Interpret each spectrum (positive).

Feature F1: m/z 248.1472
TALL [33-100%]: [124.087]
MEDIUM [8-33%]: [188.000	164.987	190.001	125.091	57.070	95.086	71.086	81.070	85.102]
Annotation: Tentative composition C11H22NO5+. This spectrum alone may not be enough to confirm it. It comes off at 350 s.

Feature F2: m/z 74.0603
TALL [33-100%]: [74.060 [precursor]	56.050 [C3H6N+ (loss of H2O)]]
SHORT [0-8%]: [57.034 [C3H5O+ (loss of NH3)]	57.045	58.029 [C2H4NO+ (loss of CH4)]	57.053	59.037]
Annotation: Likely formula C3H7NO ([M+H]+, ion C3H8NO+). Estimated probability 0.96. It comes off at 352 s.
Structure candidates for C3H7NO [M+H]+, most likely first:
  Aminoacetone, CC(=O)CN, p=0.42
  Acetone oxime, CC(C)=NO, p=0.06
  N-Methylacetamide, CNC(C)=O, p=0.03
  3-Aminopropanal, NCCC=O, p=0.03
  other, p=0.46

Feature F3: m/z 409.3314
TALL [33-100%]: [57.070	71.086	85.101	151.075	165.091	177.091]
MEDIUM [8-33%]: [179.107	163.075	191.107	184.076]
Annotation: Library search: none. Candidate ion formulas, none certain: C25H45O4+ (75% of fragment height). Under C25H45O4+: fragment formulas: 191.107 C12H15O2+, 179.107 C11H15O2+, 177.091 C11H13O2+, 165.091 C10H13O2+, 163.075 C10H11O2+, 151.075 C9H11O2+, 85.101 C6H13+, 71.086 C5H11+, 57.070 C4H9+. It comes off at 352 s.

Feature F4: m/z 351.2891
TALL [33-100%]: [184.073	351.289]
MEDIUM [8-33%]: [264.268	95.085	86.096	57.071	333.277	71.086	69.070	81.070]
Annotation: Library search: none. Formula: undetermined. Mass differences fit H2O to 333.277. Small ions: 95.085 C7H11+, 86.096 C5H12N+, 81.070 C6H9+, 71.086 C5H11+, 69.070 C5H9+, 57.071 C4H9+. It comes off at 352 s.

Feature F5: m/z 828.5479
TALL [33-100%]: [184.073	146.982 [C2H5NaO4P+]	86.096 [C5H12N+]]
MEDIUM [8-33%]: [645.485	646.488]
SHORT [0-8%]: [95.086 [C7H11+]	67.055 [C5H7+]	81.070 [C6H9+]	57.070 [C4H9+]	769.477 [C43H71NaO8P+ (loss of C3H9N)]]
Annotation: Tentative composition C46H80NNaO8P+. Likely class: Glycerophospholipids. Estimated probability 0.85. It comes off at 359 s.

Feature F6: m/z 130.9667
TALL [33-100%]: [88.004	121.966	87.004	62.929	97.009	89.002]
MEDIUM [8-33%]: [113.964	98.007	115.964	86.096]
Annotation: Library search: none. Formula: undetermined. It comes off at 360 s.

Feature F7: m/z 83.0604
TALL [33-100%]: [56.050 [C3H6N+ (loss of HCN)]	83.060 [precursor]]
SHORT [0-8%]: [57.053]
Annotation: Likely formula C4H6N2 ([M+H]+, ion C4H7N2+). Estimated probability 0.95. It comes off at 360 s.
Structure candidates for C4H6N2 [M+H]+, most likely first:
  Fomepizole, Cc1cn[nH]c1, p=0.39
  4-methylimidazole, Cc1cnc[nH]1, p=0.09
  other, p=0.52

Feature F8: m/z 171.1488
TALL [33-100%]: [171.149 [precursor]	89.071 [C3H9N2O+ (loss of C6H10)]	72.045 [C3H6NO+ (loss of C6H13N)]]
MEDIUM [8-33%]: [113.107 [C6H13N2+ (loss of C3H6O)]	83.086 [C6H11+ (loss of C3H8N2O)]	154.134	149.941	111.092 [C6H11N2+ (loss of C3H8O)]	59.061 [C2H7N2+ (loss of C7H12O)]	85.076 [C4H9N2+ (loss of C5H10O)]]
Annotation: Tentatively 3-Cyclohexyl-1,1-dimethylurea, CN(C)C(=O)NC1CCCCC1 (C9H18N2O, [M+H]+). Estimated probability 0.54. It comes off at 361 s.
Structure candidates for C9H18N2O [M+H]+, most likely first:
  3-Cyclohexyl-1,1-dimethylurea, CN(C)C(=O)NC1CCCCC1, p=0.54
  other, p=0.46

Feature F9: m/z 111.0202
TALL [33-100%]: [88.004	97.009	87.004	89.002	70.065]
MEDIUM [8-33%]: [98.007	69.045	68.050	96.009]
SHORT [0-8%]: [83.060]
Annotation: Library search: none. Formula: undetermined. It comes off at 361 s.

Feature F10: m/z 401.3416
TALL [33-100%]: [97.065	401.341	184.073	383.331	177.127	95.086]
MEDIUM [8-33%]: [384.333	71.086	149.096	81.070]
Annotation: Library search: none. Formula: undetermined. Mass differences fit H2O to 383.331. Small ions: 95.086 C7H11+, 81.070 C6H9+, 71.086 C5H11+. It comes off at 361 s.

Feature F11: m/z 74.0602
TALL [33-100%]: [74.060 [precursor]	56.050 [C3H6N+ (loss of H2O)]]
SHORT [0-8%]: [57.034 [C3H5O+ (loss of NH3)]	58.029 [C2H4NO+ (loss of CH4)]	57.045	57.053	59.037]
Annotation: Likely formula C3H7NO ([M+H]+, ion C3H8NO+). Estimated probability 0.96. It comes off at 362 s.
Structure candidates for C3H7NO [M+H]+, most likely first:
  Aminoacetone, CC(=O)CN, p=0.42
  Acetone oxime, CC(C)=NO, p=0.06
  N-Methylacetamide, CNC(C)=O, p=0.03
  3-Aminopropanal, NCCC=O, p=0.03
  other, p=0.46

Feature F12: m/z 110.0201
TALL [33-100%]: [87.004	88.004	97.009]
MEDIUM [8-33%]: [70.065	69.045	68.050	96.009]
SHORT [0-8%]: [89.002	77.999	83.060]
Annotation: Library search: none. Formula: undetermined. It comes off at 365 s.

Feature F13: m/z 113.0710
TALL [33-100%]: [83.060 [C4H7N2+ (loss of CH2O)]	70.065 [C4H8N+ (loss of HNCO)]	96.081]
MEDIUM [8-33%]: [89.002	71.061 [C3H7N2+ (loss of C2H2O)]	72.081	98.007	54.034 [C3H4N+ (loss of C2H5NO)]	90.001	113.071 [precursor]]
Annotation: Likely formula C5H8N2O ([M+H]+, ion C5H9N2O+). Estimated probability 0.77. It comes off at 367 s.

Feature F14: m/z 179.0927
TALL [33-100%]: [137.082 [C6H9N4+ (loss of C2H2O)]]
MEDIUM [8-33%]: [95.060 [C5H7N2+ (loss of C3H4N2O)]	116.972	179.093 [precursor]	138.102	136.087 [C7H10N3+ (loss of HNCO)]	97.076 [C5H9N2+ (loss of C3H2N2O)]	139.098	110.071 [C5H8N3+ (loss of C3H3NO)]]
SHORT [0-8%]: [112.087 [C5H10N3+ (loss of C3HNO)]]
Annotation: Likely formula C8H10N4O ([M+H]+, ion C8H11N4O+). Estimated probability 0.85. It comes off at 367 s.

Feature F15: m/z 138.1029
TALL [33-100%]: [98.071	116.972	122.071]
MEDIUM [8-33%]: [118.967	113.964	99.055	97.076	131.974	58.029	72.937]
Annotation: The ion is C7H12N3+. Much of the strong signal is not assigned to this ion. It comes off at 368 s.

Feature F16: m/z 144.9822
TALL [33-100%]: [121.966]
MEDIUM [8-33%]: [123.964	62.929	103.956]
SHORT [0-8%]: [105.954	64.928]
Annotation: Reads as inorganic or metal-containing ion. Estimated probability 0.80. It comes off at 369 s.

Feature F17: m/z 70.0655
TALL [33-100%]: [70.065 [precursor]]
SHORT [0-8%]: [54.034 [C3H4N+ (loss of CH4)]	68.050	55.042	56.050 [C3H6N+ (loss of CH2)]	53.039 [C4H5+ (loss of NH3)]	53.003	52.019	55.018]
Annotation: Likely formula C4H7N ([M+H]+, ion C4H8N+). Estimated probability 0.99. It comes off at 370 s.
Structure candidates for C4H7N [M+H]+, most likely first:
  1-Pyrroline, C1=NCCC1, p=0.15
  2-methylcyclopropan-1-imine, CC1CC1=N, p=0.04
  other, p=0.81

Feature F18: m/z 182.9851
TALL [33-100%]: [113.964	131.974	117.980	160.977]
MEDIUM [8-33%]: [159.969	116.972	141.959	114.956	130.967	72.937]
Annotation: Reads as inorganic or metal-containing ion. Estimated probability 0.80. It comes off at 371 s.

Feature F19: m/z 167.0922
TALL [33-100%]: [125.082 [C5H9N4+ (loss of C2H2O)]]
MEDIUM [8-33%]: [124.087 [C6H10N3+ (loss of HNCO)]	109.076 [C6H9N2+ (loss of CH2N2O)]	111.092 [C6H11N2+ (loss of CN2O)]	150.103	167.092 [precursor]	59.061 [C2H7N2+ (loss of C5H4N2O)]	85.076 [C4H9N2+ (loss of C3H2N2O)]	83.060 [C4H7N2+ (loss of C3H4N2O)]]
SHORT [0-8%]: [126.103]
Annotation: Likely formula C7H10N4O ([M+H]+, ion C7H11N4O+). Estimated probability 0.89. It comes off at 371 s.
Structure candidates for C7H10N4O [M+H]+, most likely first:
  CC(=O)Nc1nc(C)nc(C)n1 (in silico), p=0.09
  CC(=O)Nc1nnc(C)c(C)n1 (in silico), p=0.05
  N-(4-amino-2-methylpyrimidin-5-yl)acetamide, CC(=O)Nc1cnc(C)nc1N, p=0.04
  other, p=0.82

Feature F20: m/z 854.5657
TALL [33-100%]: [146.982 [C2H5NaO4P+]	86.096 [C5H12N+]]
MEDIUM [8-33%]: [184.073	671.501	672.503	91.054 [C7H7+]	67.055 [C5H7+]	95.086 [C7H11+]	93.070 [C7H9+]	81.070 [C6H9+]]
Annotation: Likely formula C48H82NO8P ([M+Na]+, ion C48H82NNaO8P+). Estimated probability 0.89. It comes off at 372 s.

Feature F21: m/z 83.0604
TALL [33-100%]: [56.050 [C3H6N+ (loss of HCN)]	83.060 [precursor]]
SHORT [0-8%]: [57.053]
Annotation: Likely formula C4H6N2 ([M+H]+, ion C4H7N2+). Estimated probability 0.95. It comes off at 372 s.
Structure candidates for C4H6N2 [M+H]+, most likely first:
  Fomepizole, Cc1cn[nH]c1, p=0.39
  4-methylimidazole, Cc1cnc[nH]1, p=0.09
  other, p=0.52

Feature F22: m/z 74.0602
TALL [33-100%]: [74.060 [precursor]	56.050 [C3H6N+ (loss of H2O)]]
SHORT [0-8%]: [57.034 [C3H5O+ (loss of NH3)]	58.029 [C2H4NO+ (loss of CH4)]	59.037	57.053	57.045]
Annotation: Likely formula C3H7NO ([M+H]+, ion C3H8NO+). Estimated probability 0.96. It comes off at 373 s.
Structure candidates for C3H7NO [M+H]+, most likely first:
  Aminoacetone, CC(=O)CN, p=0.42
  Acetone oxime, CC(C)=NO, p=0.06
  N-Methylacetamide, CNC(C)=O, p=0.03
  3-Aminopropanal, NCCC=O, p=0.03
  other, p=0.46

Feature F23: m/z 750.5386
TALL [33-100%]: [184.073 [C5H15NO4P+]	387.289 [C25H39O3+]	361.273 [C23H37O3+]	95.085 [C7H11+]	81.070 [C6H9+]	93.070 [C7H9+]	67.055 [C5H7+]	91.054 [C7H7+]	390.276 [C20H41NO4P+]	57.070 [C4H9+]]
Annotation: Tentative composition C43H77NO7P+. Estimated probability 0.61. It comes off at 373 s.

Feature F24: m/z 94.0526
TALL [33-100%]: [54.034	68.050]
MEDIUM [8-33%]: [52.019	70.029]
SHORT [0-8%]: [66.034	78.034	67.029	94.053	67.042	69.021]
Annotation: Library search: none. Formula: undetermined. Small ions: 78.034 C5H4N+, 66.034 C4H4N+, 54.034 C3H4N+, 52.019 C3H2N+. It comes off at 375 s.

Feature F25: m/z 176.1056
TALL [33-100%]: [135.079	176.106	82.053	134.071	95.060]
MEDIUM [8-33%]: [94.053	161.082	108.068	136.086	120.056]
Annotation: Tentative composition C11H14NO+. Another ion of the same compound would help confirm this. It comes off at 375 s.

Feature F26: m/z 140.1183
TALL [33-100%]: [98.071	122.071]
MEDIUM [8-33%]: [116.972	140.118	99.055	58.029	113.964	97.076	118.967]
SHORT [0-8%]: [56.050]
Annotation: Likely formula C7H13N3 ([M+H]+, ion C7H14N3+). It comes off at 379 s.

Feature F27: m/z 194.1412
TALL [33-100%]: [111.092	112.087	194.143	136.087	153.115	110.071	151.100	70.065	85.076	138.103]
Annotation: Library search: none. Formula: undetermined. Small ions: 111.092 C6H11N2+, 85.076 C4H9N2+. It comes off at 380 s.

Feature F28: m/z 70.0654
TALL [33-100%]: [70.065 [precursor]]
SHORT [0-8%]: [54.034 [C3H4N+ (loss of CH4)]	68.050	55.042	56.050 [C3H6N+ (loss of CH2)]	55.018	53.039 [C4H5+ (loss of NH3)]	53.003	52.019]
Annotation: Likely formula C4H7N ([M+H]+, ion C4H8N+). Estimated probability 0.99. It comes off at 380 s.
Structure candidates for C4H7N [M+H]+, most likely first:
  1-Pyrroline, C1=NCCC1, p=0.15
  2-methylcyclopropan-1-imine, CC1CC1=N, p=0.04
  other, p=0.81

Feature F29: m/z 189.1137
TALL [33-100%]: [149.082 [C7H9N4+ (loss of C3H4)]	148.089	189.114 [precursor]	107.060 [C6H7N2+ (loss of C4H6N2)]	67.029 [C3H3N2+ (loss of C7H10N2)]]
MEDIUM [8-33%]: [80.050 [C5H6N+ (loss of C5H7N3)]	121.967	124.087 [C6H10N3+ (loss of C4H3N)]	108.056 [C5H6N3+ (loss of C5H7N)]	167.007]
Annotation: Tentative composition C10H13N4+. Estimated probability 0.69. It comes off at 381 s.

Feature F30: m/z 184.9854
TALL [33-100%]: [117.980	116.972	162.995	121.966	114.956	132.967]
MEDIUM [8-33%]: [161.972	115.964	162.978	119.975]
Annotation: Reads as inorganic or metal-containing ion. Estimated probability 0.80. It comes off at 382 s.

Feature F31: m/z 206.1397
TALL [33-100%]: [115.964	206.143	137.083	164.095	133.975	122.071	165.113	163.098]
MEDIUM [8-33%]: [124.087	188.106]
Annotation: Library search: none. Formula: undetermined. It comes off at 383 s.

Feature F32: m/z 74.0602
TALL [33-100%]: [74.060 [precursor]	56.050 [C3H6N+ (loss of H2O)]]
SHORT [0-8%]: [57.034 [C3H5O+ (loss of NH3)]	58.029 [C2H4NO+ (loss of CH4)]	57.045	57.053	59.037]
Annotation: Likely formula C3H7NO ([M+H]+, ion C3H8NO+). Estimated probability 0.96. It comes off at 383 s.
Structure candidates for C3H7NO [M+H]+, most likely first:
  Aminoacetone, CC(=O)CN, p=0.42
  Acetone oxime, CC(C)=NO, p=0.06
  N-Methylacetamide, CNC(C)=O, p=0.03
  3-Aminopropanal, NCCC=O, p=0.03
  other, p=0.46

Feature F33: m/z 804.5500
TALL [33-100%]: [184.074	146.982 [C2H5NaO4P+]	86.097 [C5H12N+]]
MEDIUM [8-33%]: [621.485]
SHORT [0-8%]: [622.488	125.000	95.086 [C7H11+]	57.070	313.274	81.070]
Annotation: Tentative composition C44H80NNaO8P+. Likely class: Glycerophospholipids. Estimated probability 0.88. It comes off at 384 s.

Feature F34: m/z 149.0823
TALL [33-100%]: [67.029 [C3H3N2+ (loss of C4H6N2)]]
MEDIUM [8-33%]: [149.082 [precursor]	108.068 [C6H8N2+•]	109.076 [C6H9N2+ (loss of CN2)]	122.071 [C6H8N3+ (loss of HCN)]]
SHORT [0-8%]: [107.060 [C6H7N2+ (loss of CH2N2)]	111.079	123.965	108.056 [C5H6N3+ (loss of C2H3N)]	110.072 [C5H8N3+ (loss of C2HN)]]
Annotation: Likely formula C7H8N4 ([M+H]+, ion C7H9N4+). Estimated probability 0.79. It comes off at 385 s.
Structure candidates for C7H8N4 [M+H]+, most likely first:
  (2,6-dimethylpyrimidin-4-yl)cyanamide, Cc1cc(NC#N)nc(C)n1, p=0.40
  (4,6-Dimethylpyrimidin-2-yl)cyanamide, Cc1cc(C)nc(NC#N)n1, p=0.14
  5,7-dimethyl-[1,2,4]triazolo[1,5-a]pyrimidine, Cc1cc(C)n2ncnc2n1, p=0.10
  other, p=0.36

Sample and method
Organism or sample type: Mus musculus
Acquired on: Q-Exactive
Preparation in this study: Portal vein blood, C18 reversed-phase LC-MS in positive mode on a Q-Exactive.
Treatment: air (control)
Latitude and longitude as deposited: 32.84 N, 117.26 W
Time: 4 weeks
Method: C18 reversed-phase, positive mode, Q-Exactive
Material: portal vein blood
Genotype: LDLR knockout
Medium: high-fat diet
Dataset: Mouse Blood Metabolites
